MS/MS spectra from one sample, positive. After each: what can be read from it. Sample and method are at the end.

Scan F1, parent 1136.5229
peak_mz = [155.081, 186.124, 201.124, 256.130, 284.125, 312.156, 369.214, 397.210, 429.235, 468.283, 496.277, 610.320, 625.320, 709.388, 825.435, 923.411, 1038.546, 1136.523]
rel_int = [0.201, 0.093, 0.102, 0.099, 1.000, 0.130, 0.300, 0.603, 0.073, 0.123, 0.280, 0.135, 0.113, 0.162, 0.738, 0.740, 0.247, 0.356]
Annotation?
Mass differences fit H3PO4 to 1038.546. By mass alone: 155.081 C7H11N2O2+. Observed at 273 s.

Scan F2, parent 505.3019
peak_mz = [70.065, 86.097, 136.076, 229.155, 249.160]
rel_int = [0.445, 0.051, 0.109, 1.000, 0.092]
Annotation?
[M+H]+ of C26H40N4O6; a weak lead is CCC(C)C(NC(=O)C1CCCN1C(=O)C(NC(=O)C(N)Cc1ccc(O)cc1)C(C)CC)C(=O)O or something close to it. Observed at 259 s.
Annotated peaks: 70.065: C4H8N+ | 86.097: C5H12N+ | 136.076: C8H10NO+ | 229.155: C11H21N2O3+ | 249.160: C14H21N2O2+

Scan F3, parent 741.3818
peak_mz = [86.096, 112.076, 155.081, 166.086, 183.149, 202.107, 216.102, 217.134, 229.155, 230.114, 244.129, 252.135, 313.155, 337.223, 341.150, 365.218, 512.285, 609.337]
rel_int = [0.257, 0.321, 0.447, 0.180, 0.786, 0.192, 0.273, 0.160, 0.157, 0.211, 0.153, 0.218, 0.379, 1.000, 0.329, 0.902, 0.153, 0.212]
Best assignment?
Ion formula probably C37H53N6O10+. This ion alone may not settle the call. Observed at 270 s.
Annotated peaks: 86.096: C5H12N+ | 112.076: C6H10NO+ | 155.081: C7H11N2O2+ | 166.086: C9H12NO2+ | 183.149: C10H19N2O+ | 202.107: C9H16NO4+ | 216.102: C13H14NO2+ | 217.134: C13H17N2O+ | 229.155: C11H21N2O3+ | 230.114: C9H16N3O4+ | 244.129: C10H18N3O4+ | 252.135: C12H18N3O3+ | 313.155: C18H21N2O3+

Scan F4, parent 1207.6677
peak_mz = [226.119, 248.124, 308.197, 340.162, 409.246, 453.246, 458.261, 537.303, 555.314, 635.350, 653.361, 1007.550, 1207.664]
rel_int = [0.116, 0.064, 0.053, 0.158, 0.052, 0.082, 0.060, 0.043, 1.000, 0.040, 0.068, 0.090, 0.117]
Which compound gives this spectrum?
Ion formula probably C54H91N14O17+. Much of the strong signal is not assigned to this ion. Observed at 256 s.

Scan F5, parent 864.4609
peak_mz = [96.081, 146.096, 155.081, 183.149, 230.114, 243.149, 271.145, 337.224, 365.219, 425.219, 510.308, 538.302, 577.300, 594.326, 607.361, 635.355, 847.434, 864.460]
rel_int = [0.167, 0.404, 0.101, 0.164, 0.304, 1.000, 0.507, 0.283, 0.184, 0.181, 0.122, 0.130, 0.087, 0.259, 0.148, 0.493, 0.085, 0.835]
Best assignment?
Ion formula probably C43H62N9O10+. Observed at 273 s.
Annotated peaks: 96.081: C6H10N+ | 146.096: C10H12N+ | 155.081: C7H11N2O2+ | 183.149: C10H19N2O+ | 243.149: C15H19N2O+ | 271.145: C16H19N2O2+ | 337.224: C17H29N4O3+ | 847.434: C43H59N8O10+ (loss of NH3) | 864.460: C43H62N9O10+ (precursor)

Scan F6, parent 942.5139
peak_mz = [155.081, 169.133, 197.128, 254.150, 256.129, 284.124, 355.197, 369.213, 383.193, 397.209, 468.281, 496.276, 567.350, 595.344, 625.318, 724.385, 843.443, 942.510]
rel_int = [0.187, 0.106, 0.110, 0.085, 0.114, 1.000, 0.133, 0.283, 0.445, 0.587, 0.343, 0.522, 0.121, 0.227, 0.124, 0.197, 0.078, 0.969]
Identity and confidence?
Ion C42H72N9O15+, likely [M+H]+ of C42H71N9O15; structure open. Observed at 272 s.
Annotated peaks: 155.081: C7H11N2O2+ | 169.133: C9H17N2O+ | 197.128: C10H17N2O2+ | 254.150: C12H20N3O3+ | 256.129: C11H18N3O4+ | 843.443: C37H63N8O14+ (loss of C5H9NO) | 942.510: C42H72N9O15+ (precursor)

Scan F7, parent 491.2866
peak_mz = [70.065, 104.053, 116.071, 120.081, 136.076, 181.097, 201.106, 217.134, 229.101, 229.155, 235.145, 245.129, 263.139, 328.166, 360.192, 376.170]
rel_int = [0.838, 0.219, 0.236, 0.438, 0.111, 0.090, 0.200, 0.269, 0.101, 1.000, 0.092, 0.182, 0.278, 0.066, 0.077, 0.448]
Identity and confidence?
Ion C25H39N4O6+, likely [M+H]+ of C25H38N4O6; structure open. Observed at 269 s.
Annotated peaks: 70.065: C4H8N+ | 116.071: C5H10NO2+ | 120.081: C8H10N+ | 136.076: C8H10NO+ | 181.097: C9H13N2O2+ | 217.134: C13H17N2O+ | 229.101: C18H13+ | 229.155: C11H21N2O3+ | 235.145: C13H19N2O2+ | 245.129: C14H17N2O2+ | 263.139: C14H19N2O3+ | 328.166: C18H22N3O3+ | 360.192: C19H26N3O4+

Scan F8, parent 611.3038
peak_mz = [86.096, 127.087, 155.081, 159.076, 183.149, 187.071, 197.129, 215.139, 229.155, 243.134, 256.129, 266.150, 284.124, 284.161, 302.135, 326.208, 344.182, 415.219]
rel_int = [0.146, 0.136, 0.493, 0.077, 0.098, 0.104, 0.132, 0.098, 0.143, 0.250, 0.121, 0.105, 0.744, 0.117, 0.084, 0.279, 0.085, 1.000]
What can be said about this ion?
Ion C27H43N6O10+, likely [M+H]+ of C27H42N6O10; structure open. Observed at 268 s.
Annotated peaks: 86.096: C5H12N+ | 127.087: C6H11N2O+ | 155.081: C7H11N2O2+ | 159.076: C6H11N2O3+ | 183.149: C10H19N2O+ | 187.071: C7H11N2O4+ | 197.129: C10H17N2O2+ | 215.139: C10H19N2O3+ | 229.155: C11H21N2O3+ | 243.134: C11H19N2O4+ | 256.129: C11H18N3O4+ | 266.150: C13H20N3O3+ | 284.124: C12H18N3O5+ | 284.161: C13H22N3O4+ | 302.135: C12H20N3O6+ | 326.208: C16H28N3O4+ | 344.182: C15H26N3O6+ | 415.219: C18H31N4O7+

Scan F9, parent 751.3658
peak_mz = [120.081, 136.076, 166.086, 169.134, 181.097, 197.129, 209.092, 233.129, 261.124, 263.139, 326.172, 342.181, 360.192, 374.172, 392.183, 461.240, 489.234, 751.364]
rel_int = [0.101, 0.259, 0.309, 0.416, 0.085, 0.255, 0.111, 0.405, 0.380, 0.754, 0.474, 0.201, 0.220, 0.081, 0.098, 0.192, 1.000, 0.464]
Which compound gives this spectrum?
[M+H]+ of C38H50N6O10; a weak lead is CC(C)C(NC(=O)C1CCCN1C(=O)C(N)Cc1ccc(O)cc1)C(=O)NC(CCC(=O)O)C(=O)N1CCCC1C(=O)NC(Cc1ccccc1)C(=O)O or something close to it. Likely class: Carboxylic acids and derivatives. Observed at 270 s.
Annotated peaks: 120.081: C8H10N+ | 136.076: C8H10NO+ | 166.086: C9H12NO2+ | 169.134: C9H17N2O+ | 181.097: C9H13N2O2+ | 197.129: C10H17N2O2+ | 209.092: C10H13N2O3+ | 233.129: C13H17N2O2+ | 261.124: C14H17N2O3+ | 263.139: C14H19N2O3+ | 326.172: C15H24N3O5+ | 342.181: C19H24N3O3+ | 360.192: C19H26N3O4+ | 374.172: C19H24N3O5+ | 392.183: C19H26N3O6+ | 489.234: C24H33N4O7+ | 751.364: C38H51N6O10+ (precursor)
Ranked candidates for C38H50N6O10 [M+H]+: CC(C)C(NC(=O)C1CCCN1C(=O)C(N)Cc1ccc(O)cc1)C(=O)NC(CCC(=O)O)C(=O)N1CCCC1C(=O)NC(Cc1ccccc1)C(=O)O (68%) | something else (32%)

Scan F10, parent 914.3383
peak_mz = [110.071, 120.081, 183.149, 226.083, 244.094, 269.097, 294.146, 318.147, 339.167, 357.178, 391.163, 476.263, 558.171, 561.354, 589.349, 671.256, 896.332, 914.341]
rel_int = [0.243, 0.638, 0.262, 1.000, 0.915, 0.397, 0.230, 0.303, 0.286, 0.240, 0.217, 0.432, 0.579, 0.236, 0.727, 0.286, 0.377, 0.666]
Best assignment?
By mass alone: 120.081 C8H10N+, 110.071 C5H8N3+. Observed at 260 s.

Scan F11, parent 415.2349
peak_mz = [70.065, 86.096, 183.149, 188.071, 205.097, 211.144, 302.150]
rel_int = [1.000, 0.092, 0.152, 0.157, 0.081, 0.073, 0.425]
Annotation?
[M+H]+ of C22H30N4O4; a weak lead is CCC(C)C(N)C(=O)N1CCCC1C(=O)NC(Cc1c[nH]c2ccccc12)C(=O)O or something close to it. Likely class: Carboxylic acids and derivatives. Observed at 272 s.
Annotated peaks: 70.065: C4H8N+ | 86.096: C5H12N+ | 183.149: C10H19N2O+ | 188.071: C11H10NO2+ | 205.097: C11H13N2O2+ | 211.144: C11H19N2O2+ | 302.150: C16H20N3O3+
Ranked candidates for C22H30N4O4 [M+H]+: CC(C)CC(N)C(=O)N1CCCC1C(=O)NC(Cc1c[nH]c2ccccc12)C(=O)O (17%) | CCC(C)C(N)C(=O)N1CCCC1C(=O)NC(Cc1c[nH]c2ccccc12)C(=O)O (6%) | something else (77%)

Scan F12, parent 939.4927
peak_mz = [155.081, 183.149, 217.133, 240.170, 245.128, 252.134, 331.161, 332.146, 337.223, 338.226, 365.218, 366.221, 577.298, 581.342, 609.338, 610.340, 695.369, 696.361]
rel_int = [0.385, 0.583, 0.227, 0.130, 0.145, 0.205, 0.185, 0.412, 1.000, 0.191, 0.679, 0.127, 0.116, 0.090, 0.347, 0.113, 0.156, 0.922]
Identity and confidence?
Ion C45H67N10O12+, likely [M+H]+ of C45H66N10O12; structure open. Observed at 258 s.
Annotated peaks: 155.081: C7H11N2O2+ | 183.149: C10H19N2O+ | 217.133: C13H17N2O+ | 240.170: C12H22N3O2+ | 245.128: C14H17N2O2+ | 252.134: C12H18N3O3+ | 696.361: C36H50N5O9+

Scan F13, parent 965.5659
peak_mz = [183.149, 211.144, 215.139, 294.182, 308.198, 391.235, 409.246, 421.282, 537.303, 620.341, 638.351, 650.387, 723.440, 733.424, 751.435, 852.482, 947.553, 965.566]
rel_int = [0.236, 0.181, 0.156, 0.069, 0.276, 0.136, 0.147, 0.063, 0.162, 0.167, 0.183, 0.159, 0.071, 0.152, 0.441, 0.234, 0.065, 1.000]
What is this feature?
Ion C45H77N10O13+, likely [M+H]+ of C45H76N10O13; structure open. Likely class: Polypeptides. Observed at 259 s.
Annotated peaks: 183.149: C10H19N2O+ | 211.144: C11H19N2O2+ | 215.139: C10H19N2O3+ | 294.182: C15H24N3O3+ | 308.198: C16H26N3O3+ | 852.482: C39H66N9O12+ | 947.553: C45H75N10O12+ (loss of H2O) | 965.566: C45H77N10O13+ (precursor)
Ranked candidates for C45H76N10O13 [M+H]+: CCC(C)C(N)C(=O)N1CCCC1C(=O)N1CCCC1C(=O)NC(CC(C)C)C(=O)NC(C(=O)NC(CCC(N)=O)C(=O)NC(C(=O)N1CCCC1C(=O)NC(C(=O)O)C(C)C)C(C)O)C(C)O (51%) | something else (49%)

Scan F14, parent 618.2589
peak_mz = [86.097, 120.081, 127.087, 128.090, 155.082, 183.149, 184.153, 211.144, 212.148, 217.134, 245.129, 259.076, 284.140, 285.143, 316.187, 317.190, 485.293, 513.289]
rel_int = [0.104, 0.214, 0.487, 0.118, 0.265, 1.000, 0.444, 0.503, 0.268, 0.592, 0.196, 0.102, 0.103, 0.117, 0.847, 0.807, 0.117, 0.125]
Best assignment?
Ion C29H40N5O8S+, likely [M+H]+ of C29H39N5O8S; structure open. Likely class: Polypeptides. A better scan would help confirm this. Observed at 260 s.
Annotated peaks: 86.097: C5H12N+ | 120.081: C8H10N+ | 127.087: C6H11N2O+ | 155.082: C7H11N2O2+ | 183.149: C10H19N2O+ | 211.144: C11H19N2O2+ | 217.134: C13H17N2O+ | 245.129: C14H17N2O2+ | 285.143: C17H21N2S+ | 316.187: C14H26N3O5+
Ranked candidates for C29H39N5O8S [M+H]+: CS(=O)CCC(NC(=O)C1CCC(=O)N1)C(=O)N1CCCC1C(=O)NC(Cc1ccccc1)C(=O)N1CCCC1C(=O)O (in silico) (12%) | something else (88%)

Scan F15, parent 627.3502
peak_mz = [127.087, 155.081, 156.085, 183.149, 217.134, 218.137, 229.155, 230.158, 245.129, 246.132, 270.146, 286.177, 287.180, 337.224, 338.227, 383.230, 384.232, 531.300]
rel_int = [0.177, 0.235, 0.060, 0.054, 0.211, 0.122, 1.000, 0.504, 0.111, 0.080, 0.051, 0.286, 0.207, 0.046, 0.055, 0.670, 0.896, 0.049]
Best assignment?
[M+H]+ of C32H46N6O7; a weak lead is Isoleucine, L-prolyl-phenylalanyl-prolylglycyl-prolyl-, CCC(C)C(NC(=O)C1CCCN1C(=O)CNC(=O)C1CCCN1C(=O)C(Cc1ccccc1)NC(=O)C1CCCN1)C(=O)O or something close to it. Likely class: Polypeptides. Observed at 273 s.
Annotated peaks: 127.087: C6H11N2O+ | 155.081: C7H11N2O2+ | 183.149: C10H19N2O+ | 217.134: C13H17N2O+ | 229.155: C11H21N2O3+ | 245.129: C14H17N2O2+ | 286.177: C13H24N3O4+ | 287.180: C22H23+ | 337.224: C17H29N4O3+ | 383.230: C18H31N4O5+ | 384.232: C27H30NO+
Ranked candidates for C32H46N6O7 [M+H]+: Isoleucine, L-prolyl-phenylalanyl-prolylglycyl-prolyl-, CCC(C)C(NC(=O)C1CCCN1C(=O)CNC(=O)C1CCCN1C(=O)C(Cc1ccccc1)NC(=O)C1CCCN1)C(=O)O (66%) | something else (34%)

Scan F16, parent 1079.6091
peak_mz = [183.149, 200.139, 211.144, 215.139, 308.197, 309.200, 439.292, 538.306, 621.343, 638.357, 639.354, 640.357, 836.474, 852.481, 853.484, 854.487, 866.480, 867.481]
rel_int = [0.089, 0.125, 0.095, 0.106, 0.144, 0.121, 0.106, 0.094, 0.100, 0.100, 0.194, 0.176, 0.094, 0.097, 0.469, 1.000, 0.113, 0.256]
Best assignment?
Ion formula probably C49H83N12O15+. Observed at 260 s.
Annotated peaks: 183.149: C10H19N2O+ | 200.139: C9H18N3O2+ | 211.144: C11H19N2O2+ | 215.139: C10H19N2O3+ | 308.197: C16H26N3O3+

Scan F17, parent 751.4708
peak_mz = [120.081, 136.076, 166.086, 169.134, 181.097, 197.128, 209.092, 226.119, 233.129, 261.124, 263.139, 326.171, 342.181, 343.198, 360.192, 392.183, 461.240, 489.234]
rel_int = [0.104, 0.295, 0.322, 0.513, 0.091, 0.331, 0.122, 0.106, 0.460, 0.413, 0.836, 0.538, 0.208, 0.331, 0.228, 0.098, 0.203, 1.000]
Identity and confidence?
Ion formula probably C36H63N8O9+. A better scan would help confirm this. Observed at 272 s.
Annotated peaks: 120.081: C8H10N+ | 136.076: C8H10NO+ | 166.086: C9H12NO2+ | 169.134: C9H17N2O+ | 181.097: C9H13N2O2+ | 197.128: C10H17N2O2+ | 209.092: C10H13N2O3+ | 226.119: C10H16N3O3+ | 233.129: C13H17N2O2+ | 261.124: C14H17N2O3+ | 263.139: C14H19N2O3+ | 342.181: C19H24N3O3+ | 461.240: C23H33N4O6+ | 489.234: C24H33N4O7+

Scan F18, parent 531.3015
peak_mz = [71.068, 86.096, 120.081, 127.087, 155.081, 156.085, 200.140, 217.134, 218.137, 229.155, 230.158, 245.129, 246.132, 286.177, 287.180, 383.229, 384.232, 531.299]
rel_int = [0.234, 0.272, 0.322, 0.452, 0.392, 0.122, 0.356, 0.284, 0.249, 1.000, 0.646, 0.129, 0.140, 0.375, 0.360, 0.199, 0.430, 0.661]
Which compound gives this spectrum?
Ion C27H40N5O6+, likely [M+H]+ of C27H39N5O6; structure open. Likely class: Polypeptides. What was isolated is the M+1 isotope of that ion. Observed at 261 s.

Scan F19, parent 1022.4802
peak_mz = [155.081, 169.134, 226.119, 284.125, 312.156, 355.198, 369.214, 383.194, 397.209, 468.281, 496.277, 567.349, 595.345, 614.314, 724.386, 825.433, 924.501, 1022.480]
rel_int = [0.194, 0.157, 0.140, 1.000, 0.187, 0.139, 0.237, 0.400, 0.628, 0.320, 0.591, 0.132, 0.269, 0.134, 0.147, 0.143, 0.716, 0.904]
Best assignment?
Mass differences fit H3PO4 to 924.501. By mass alone: 169.134 C9H17N2O+, 155.081 C7H11N2O2+. Observed at 268 s.

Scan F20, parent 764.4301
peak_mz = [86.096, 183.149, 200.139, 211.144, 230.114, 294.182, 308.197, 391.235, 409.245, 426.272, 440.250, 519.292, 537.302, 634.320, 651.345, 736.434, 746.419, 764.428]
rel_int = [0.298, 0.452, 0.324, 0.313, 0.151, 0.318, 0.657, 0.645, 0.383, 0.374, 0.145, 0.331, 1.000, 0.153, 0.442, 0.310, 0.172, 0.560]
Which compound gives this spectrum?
Mass differences fit H2O to 746.419, CO to 736.434. By mass alone: 86.096 C5H12N+. Observed at 261 s.

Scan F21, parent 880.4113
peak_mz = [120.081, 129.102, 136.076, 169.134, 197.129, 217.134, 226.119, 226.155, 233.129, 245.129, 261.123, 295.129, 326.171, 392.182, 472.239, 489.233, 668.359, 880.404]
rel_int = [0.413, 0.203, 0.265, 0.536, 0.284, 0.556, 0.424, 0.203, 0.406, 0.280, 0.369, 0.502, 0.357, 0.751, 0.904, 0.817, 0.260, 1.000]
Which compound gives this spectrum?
By mass alone: 169.134 C9H17N2O+, 136.076 C8H10NO+, 129.102 C6H13N2O+, 120.081 C8H10N+. Observed at 256 s.

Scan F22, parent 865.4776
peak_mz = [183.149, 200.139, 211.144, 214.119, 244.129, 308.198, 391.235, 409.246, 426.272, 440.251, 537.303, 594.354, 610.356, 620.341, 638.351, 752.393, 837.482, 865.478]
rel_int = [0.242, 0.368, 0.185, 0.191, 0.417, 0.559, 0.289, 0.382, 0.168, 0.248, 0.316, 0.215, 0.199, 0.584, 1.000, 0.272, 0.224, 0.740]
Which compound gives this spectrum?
Mass differences fit CO to 837.482. Observed at 260 s.

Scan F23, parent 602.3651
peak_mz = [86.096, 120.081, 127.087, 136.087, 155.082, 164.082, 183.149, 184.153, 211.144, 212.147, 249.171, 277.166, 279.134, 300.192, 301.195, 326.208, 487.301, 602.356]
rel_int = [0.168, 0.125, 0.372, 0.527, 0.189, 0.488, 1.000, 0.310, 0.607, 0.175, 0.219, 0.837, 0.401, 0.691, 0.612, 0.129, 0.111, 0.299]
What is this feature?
By mass alone: 155.082 C7H11N2O2+, 136.087 C7H10N3+, 127.087 C6H11N2O+, 120.081 C8H10N+, 86.096 C5H12N+. Candidate ion formulas, none certain: C29H52N3O10+ (87% of fragment height). Observed at 276 s.

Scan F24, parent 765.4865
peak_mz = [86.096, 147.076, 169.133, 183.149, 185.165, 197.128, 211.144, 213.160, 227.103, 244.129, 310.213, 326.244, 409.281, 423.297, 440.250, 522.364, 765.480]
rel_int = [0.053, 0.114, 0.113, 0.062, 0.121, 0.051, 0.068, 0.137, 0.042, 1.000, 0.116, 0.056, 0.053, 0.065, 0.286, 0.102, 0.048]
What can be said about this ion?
Ion C37H65N8O9+, likely [M+H]+ of C37H64N8O9; structure open. Observed at 276 s.
Annotated peaks: 86.096: C5H12N+ | 147.076: C5H11N2O3+ | 169.133: C9H17N2O+ | 183.149: C10H19N2O+ | 185.165: C10H21N2O+ | 197.128: C10H17N2O2+ | 211.144: C11H19N2O2+ | 213.160: C11H21N2O2+ | 227.103: C10H15N2O4+ | 244.129: C10H18N3O4+ | 310.213: C16H28N3O3+ | 326.244: C17H32N3O3+ | 440.250: C20H34N5O6+ | 765.480: C37H65N8O9+ (precursor)

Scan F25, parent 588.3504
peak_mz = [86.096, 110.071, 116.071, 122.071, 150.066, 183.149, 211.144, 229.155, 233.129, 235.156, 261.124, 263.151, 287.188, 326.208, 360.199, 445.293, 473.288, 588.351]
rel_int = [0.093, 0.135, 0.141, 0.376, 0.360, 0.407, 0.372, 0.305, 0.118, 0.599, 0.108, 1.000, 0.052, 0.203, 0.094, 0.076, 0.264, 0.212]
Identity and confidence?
Ion C29H46N7O6+, likely [M+H]+ of C29H45N7O6; structure open. Likely class: Polypeptides. Observed at 265 s.
Annotated peaks: 86.096: C5H12N+ | 110.071: C5H8N3+ | 116.071: C5H10NO2+ | 122.071: C6H8N3+ | 150.066: C7H8N3O+ | 183.149: C10H19N2O+ | 211.144: C11H19N2O2+ | 229.155: C11H21N2O3+ | 233.129: C13H17N2O2+ | 235.156: C12H19N4O+ | 261.124: C14H17N2O3+ | 263.151: C13H19N4O2+ | 360.199: C13H26N7O5+ | 473.288: C24H37N6O4+ | 588.351: C29H46N7O6+ (precursor)

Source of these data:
Organism or sample type: Escherichia coli
MS platform: Orbitrap ID-X
Preparation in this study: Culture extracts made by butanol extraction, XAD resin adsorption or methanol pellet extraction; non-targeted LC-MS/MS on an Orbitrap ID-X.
Method: Orbitrap ID-X LC-MS/MS
Extract: XAD resin
Medium: LB
Dataset: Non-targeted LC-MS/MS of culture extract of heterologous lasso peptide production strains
Keywords: Lasso Peptides, Heterologous Production, Natural Products
